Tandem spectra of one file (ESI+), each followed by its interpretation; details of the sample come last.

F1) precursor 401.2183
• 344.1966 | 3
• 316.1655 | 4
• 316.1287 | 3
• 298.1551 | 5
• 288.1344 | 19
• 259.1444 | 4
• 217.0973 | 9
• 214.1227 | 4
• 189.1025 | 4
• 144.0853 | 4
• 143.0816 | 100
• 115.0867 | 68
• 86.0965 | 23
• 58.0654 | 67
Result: Tentatively CC(C)CC1NC(=O)C(C)N(C)C(=O)CNC(=O)C(=Cc2ccccc2)NC1=O or a related isomer (C21H28N4O4, [M+H]+). Confidence 0.51. Elutes at 4.3 min.
Structure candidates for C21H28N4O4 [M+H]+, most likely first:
- CC(C)CC1NC(=O)C(C)N(C)C(=O)CNC(=O)C(=Cc2ccccc2)NC1=O: 28%
- something else: 72%
Peaks:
- 58.0654 = C3H8N+
- 86.0965 = C5H12N+
- 115.0867 = C5H11N2O+
- 143.0816 = C6H11N2O2+
- 214.1227 = C14H16NO+
- 217.0973 = C12H13N2O2+
- 259.1444 = C15H19N2O2+
- 288.1344 = C15H18N3O3+
- 298.1551 = C17H20N3O2+

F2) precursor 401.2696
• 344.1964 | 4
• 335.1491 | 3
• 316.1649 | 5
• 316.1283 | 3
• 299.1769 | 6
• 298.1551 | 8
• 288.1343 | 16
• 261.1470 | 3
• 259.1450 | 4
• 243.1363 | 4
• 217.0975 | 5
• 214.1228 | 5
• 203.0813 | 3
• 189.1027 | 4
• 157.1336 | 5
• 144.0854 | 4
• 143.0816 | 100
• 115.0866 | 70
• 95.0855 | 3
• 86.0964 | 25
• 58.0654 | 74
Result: By mass alone: 143.0816 C6H11N2O2+, 115.0866 C5H11N2O+, 86.0964 C5H12N+, 58.0654 C3H8N+. Possible markers: 86.0964 (leucine or isoleucine immonium). Elutes at 4.2 min.

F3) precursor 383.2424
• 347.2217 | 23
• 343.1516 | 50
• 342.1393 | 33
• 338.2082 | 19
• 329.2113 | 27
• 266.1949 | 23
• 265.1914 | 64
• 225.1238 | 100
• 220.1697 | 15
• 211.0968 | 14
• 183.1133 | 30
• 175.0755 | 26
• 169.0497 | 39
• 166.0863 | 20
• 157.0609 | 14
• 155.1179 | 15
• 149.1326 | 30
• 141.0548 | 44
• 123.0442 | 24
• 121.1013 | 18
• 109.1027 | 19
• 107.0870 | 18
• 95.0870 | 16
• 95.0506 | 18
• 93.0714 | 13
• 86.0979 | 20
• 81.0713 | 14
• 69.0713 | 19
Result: Precursor loses 2 H2O to 347.2217, 3 H2O to 329.2113. By mass alone: 169.0497 C8H9O4+, 157.0609 C6H9N2O3+, 155.1179 C8H15N2O+, 149.1326 C11H17+, 141.0548 C7H9O3+, 123.0442 C7H7O2+. Elutes at 4.2 min.

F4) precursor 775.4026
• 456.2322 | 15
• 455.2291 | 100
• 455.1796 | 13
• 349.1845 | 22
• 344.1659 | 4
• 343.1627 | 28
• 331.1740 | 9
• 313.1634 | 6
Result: Likely COCN(CO)c1nc(N(COC)COC)nc(N(COC)COC)n1 (C14H28N6O6, [2M+Na]+). This ion alone may not settle the call. Confidence 0.70. Elutes at 4.3 min.

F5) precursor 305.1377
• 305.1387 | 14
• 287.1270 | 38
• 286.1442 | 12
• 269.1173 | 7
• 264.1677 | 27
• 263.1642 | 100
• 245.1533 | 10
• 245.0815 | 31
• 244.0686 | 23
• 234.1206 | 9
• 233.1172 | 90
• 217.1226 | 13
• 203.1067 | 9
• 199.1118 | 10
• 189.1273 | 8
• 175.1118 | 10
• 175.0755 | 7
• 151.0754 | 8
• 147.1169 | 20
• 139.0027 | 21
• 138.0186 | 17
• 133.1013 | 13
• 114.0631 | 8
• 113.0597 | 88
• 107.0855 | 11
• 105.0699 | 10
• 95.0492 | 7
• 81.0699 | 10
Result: Ion formula C17H21O5+; adduct and structure open. Possibly formed in the source. Confidence 0.99. Elutes at 4.2 min.
Peaks:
- 81.0699 = C6H9+
- 95.0492 = C6H7O+
- 105.0699 = C8H9+
- 107.0855 = C8H11+
- 113.0597 = C6H9O2+
- 133.1013 = C10H13+
- 147.1169 = C11H15+
- 151.0754 = C9H11O2+
- 175.0755 = C11H11O2+
- 175.1118 = C12H15O+
- 189.1273 = C13H17O+
- 199.1118 = C14H15O+
- 203.1067 = C13H15O2+
- 217.1226 = C14H17O2+ (loss of C3H4O3)
- 233.1172 = C14H17O3+ (loss of C3H4O2)
- 245.0815 = C14H13O4+ (loss of C3H8O)
- 269.1173 = C17H17O3+ (loss of 2 H2O)
- 287.1270 = C17H19O4+ (loss of H2O)
- 305.1387 = precursor

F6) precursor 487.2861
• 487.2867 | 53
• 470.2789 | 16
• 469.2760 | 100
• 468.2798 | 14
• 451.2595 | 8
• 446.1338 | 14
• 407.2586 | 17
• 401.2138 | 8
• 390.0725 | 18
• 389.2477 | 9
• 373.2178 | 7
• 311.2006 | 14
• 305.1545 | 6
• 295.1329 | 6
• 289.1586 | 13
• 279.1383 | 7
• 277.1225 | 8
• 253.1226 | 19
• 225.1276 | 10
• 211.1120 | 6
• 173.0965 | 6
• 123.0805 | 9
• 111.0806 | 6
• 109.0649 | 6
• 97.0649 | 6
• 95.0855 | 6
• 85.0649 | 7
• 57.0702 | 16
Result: Precursor loses H2O to 469.2760. By mass alone: 123.0805 C8H11O+, 111.0806 C7H11O+, 109.0649 C7H9O+, 97.0649 C6H9O+, 95.0855 C7H11+, 85.0649 C5H9O+, 57.0702 C4H9+. Elutes at 4.2 min.

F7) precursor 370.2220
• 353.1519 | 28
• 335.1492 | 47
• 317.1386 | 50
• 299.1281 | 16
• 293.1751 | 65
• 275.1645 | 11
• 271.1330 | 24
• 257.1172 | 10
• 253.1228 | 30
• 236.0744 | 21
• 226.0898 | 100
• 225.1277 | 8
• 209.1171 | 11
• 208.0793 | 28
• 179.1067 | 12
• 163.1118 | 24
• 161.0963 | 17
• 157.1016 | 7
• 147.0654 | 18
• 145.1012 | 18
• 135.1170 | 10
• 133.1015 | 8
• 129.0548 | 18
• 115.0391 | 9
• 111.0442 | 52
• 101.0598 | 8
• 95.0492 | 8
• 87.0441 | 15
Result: Tentative composition C19H32NO6+. A better scan would help confirm this. Confidence 0.77. Elutes at 4.2 min.
Peaks:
- 87.0441 = C4H7O2+
- 95.0492 = C6H7O+
- 101.0598 = C5H9O2+
- 111.0442 = C6H7O2+
- 115.0391 = C5H7O3+
- 129.0548 = C6H9O3+
- 133.1015 = C10H13+
- 135.1170 = C10H15+
- 145.1012 = C11H13+
- 147.0654 = C6H11O4+
- 157.1016 = C12H13+
- 161.0963 = C11H13O+
- 163.1118 = C11H15O+
- 179.1067 = C11H15O2+
- 209.1171 = C12H17O3+
- 225.1277 = C16H17O+
- 253.1228 = C17H17O2+
- 257.1172 = C16H17O3+
- 271.1330 = C17H19O3+ (loss of C2H13NO3)
- 275.1645 = C17H23O3+ (loss of C2H9NO3)
- 293.1751 = C17H25O4+ (loss of C2H7NO2)

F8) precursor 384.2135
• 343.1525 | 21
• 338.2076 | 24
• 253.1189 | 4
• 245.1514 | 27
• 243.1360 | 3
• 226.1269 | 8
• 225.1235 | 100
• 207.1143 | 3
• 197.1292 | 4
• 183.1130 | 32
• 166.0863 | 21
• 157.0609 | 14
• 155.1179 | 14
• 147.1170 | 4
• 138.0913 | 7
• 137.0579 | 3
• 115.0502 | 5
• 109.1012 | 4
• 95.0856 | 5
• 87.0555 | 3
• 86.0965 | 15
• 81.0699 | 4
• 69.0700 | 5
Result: Precursor loses CH2O2 to 338.2076. By mass alone: 166.0863 C9H12NO2+, 157.0609 C6H9N2O3+, 155.1179 C8H15N2O+, 138.0913 C8H12NO+, 115.0502 C4H7N2O2+, 86.0965 C5H12N+. Possible markers: 86.0965 (leucine or isoleucine immonium). Ranked ion formulas (unconfirmed): C18H30N3O6+, score 0.41. Elutes at 4.2 min.

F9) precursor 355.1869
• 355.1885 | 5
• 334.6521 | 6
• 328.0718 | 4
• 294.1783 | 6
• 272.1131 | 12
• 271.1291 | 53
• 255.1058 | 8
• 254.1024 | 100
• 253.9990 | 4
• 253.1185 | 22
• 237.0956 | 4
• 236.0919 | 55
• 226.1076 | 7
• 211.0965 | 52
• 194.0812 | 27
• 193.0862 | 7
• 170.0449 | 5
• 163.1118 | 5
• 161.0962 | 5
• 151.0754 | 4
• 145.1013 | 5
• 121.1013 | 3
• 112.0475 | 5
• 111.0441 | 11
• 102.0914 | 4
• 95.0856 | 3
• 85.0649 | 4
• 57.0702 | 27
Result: Tentative composition C17H27N2O6+. Confidence 0.56. Elutes at 4.2 min.
Peaks:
- 57.0702 = C4H9+
- 111.0441 = C6H7O2+
- 145.1013 = C11H13+
- 151.0754 = C9H11O2+
- 161.0962 = C11H13O+
- 163.1118 = C11H15O+
- 170.0449 = C7H8NO4+
- 193.0862 = C11H13O3+
- 194.0812 = C10H12NO3+
- 211.0965 = C11H15O4+
- 226.1076 = C11H16NO4+
- 236.0919 = C12H14NO4+
- 253.1185 = C12H17N2O4+
- 254.1024 = C12H16NO5+
- 271.1291 = C12H19N2O5+ (loss of C5H8O)
- 272.1131 = C12H18NO6+ (loss of C5H9N)
- 355.1885 = precursor

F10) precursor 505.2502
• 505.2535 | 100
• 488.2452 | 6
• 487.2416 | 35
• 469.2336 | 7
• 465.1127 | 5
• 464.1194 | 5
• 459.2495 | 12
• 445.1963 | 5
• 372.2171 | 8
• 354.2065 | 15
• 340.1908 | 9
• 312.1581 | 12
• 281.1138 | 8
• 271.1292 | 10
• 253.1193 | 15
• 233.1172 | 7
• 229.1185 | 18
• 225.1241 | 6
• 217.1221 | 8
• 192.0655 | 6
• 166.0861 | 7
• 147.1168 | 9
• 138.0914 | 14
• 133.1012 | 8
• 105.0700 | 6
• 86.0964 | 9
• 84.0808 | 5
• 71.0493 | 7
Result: By mass alone: 147.1168 C11H15+, 138.0914 C8H12NO+, 133.1012 C10H13+, 105.0700 C8H9+, 86.0964 C5H12N+, 84.0808 C5H10N+, 71.0493 C4H7O+. Possible markers: 86.0964 (leucine or isoleucine immonium). Elutes at 4.2 min.

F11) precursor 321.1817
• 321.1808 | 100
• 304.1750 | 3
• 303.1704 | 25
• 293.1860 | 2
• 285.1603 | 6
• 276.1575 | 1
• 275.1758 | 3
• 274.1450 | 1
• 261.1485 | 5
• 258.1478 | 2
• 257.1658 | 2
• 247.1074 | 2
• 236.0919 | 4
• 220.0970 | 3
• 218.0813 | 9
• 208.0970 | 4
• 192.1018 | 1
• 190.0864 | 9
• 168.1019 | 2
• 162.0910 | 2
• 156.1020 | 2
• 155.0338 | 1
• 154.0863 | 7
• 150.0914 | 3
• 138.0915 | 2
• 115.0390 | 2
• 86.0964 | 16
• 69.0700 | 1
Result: Reads as metal adduct ion. Confidence 0.55. Elutes at 4.3 min.

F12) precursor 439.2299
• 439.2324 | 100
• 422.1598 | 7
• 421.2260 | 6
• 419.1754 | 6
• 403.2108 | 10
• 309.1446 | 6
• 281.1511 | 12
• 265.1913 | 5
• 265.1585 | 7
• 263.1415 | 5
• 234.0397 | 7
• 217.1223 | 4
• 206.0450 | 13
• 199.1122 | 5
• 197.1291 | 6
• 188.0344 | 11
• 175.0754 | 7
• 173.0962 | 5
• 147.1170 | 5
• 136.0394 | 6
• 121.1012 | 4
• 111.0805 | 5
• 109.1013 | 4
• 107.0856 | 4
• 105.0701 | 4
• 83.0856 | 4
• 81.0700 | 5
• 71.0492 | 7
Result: Tentative composition C21H36NaO8+. Confidence 0.58. Elutes at 4.2 min.
Peaks:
- 71.0492 = C4H7O+
- 81.0700 = C6H9+
- 83.0856 = C6H11+
- 105.0701 = C8H9+
- 107.0856 = C8H11+
- 109.1013 = C8H13+
- 111.0805 = C7H11O+
- 147.1170 = C11H15+
- 173.0962 = C12H13O+
- 175.0754 = C11H11O2+
- 199.1122 = C14H15O+
- 217.1223 = C14H17O2+
- 265.1585 = C19H21O+
- 439.2324 = precursor

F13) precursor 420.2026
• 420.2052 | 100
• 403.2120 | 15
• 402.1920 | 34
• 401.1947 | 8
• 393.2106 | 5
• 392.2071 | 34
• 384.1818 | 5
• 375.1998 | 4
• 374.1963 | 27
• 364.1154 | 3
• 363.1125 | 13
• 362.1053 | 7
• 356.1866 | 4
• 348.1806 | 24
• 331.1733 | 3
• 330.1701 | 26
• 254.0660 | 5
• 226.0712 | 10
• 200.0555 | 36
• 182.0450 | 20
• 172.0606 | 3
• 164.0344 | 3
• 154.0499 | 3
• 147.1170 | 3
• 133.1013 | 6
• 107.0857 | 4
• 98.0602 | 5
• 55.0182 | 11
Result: Precursor loses H2O to 402.1920, CO to 392.2071, 2 H2O to 384.1818, CH2O2 to 374.1963. Ranked ion formulas (unconfirmed): C22H30NO7+, score 0.85. If right, neutral C22H29NO7, [M+H]+. Under C22H30NO7+: fragment formulas: 402.1920 C22H28NO6+, 392.2071 C21H30NO6+, 384.1818 C22H26NO5+, 374.1963 C21H28NO5+, 356.1866 C21H26NO4+, 348.1806 C19H26NO5+, 330.1701 C19H24NO4+, 254.0660 C11H12NO6+, 226.0712 C10H12NO5+, 200.0555 C8H10NO5+, 182.0450 C8H8NO4+, 172.0606 C7H10NO4+, 164.0344 C8H6NO3+, 154.0499 C7H8NO3+, 147.1170 C11H15+, 133.1013 C10H13+, 107.0857 C8H11+, 98.0602 C5H8NO+, 55.0182 C3H3O+. Elutes at 4.2 min.

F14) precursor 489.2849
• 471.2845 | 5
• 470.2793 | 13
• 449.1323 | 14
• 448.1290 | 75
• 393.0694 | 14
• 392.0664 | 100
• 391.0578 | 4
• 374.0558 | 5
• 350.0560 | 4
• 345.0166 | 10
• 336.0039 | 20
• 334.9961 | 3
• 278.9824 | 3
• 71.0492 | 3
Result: Ion formula C28H41O7+; adduct and structure open. A better scan would help confirm this. Some main peaks are unassigned, so the spectrum may be mixed. Elutes at 4.2 min.

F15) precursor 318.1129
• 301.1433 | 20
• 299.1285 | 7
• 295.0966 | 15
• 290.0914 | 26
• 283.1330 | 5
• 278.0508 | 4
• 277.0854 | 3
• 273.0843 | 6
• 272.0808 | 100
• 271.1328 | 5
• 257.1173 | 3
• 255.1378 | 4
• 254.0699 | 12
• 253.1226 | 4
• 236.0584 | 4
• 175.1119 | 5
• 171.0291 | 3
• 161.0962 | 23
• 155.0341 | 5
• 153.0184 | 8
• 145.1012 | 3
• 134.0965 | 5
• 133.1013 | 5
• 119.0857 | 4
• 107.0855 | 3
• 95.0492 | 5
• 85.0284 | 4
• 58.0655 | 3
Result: By mass alone: 155.0341 C7H7O4+, 134.0965 C9H12N+, 133.1013 C10H13+, 95.0492 C6H7O+. Elutes at 4.2 min.

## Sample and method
Organism: Alternaria
MS platform: Q Exactive
Study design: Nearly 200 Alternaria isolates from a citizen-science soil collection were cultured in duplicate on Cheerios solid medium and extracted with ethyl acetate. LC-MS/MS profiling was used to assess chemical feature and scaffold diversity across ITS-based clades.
Material: fungal culture extract
Method: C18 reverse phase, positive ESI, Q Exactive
Time: 3 weeks
Extract: ethyl acetate
Project: Chemical and Genetic Fungal Diversity
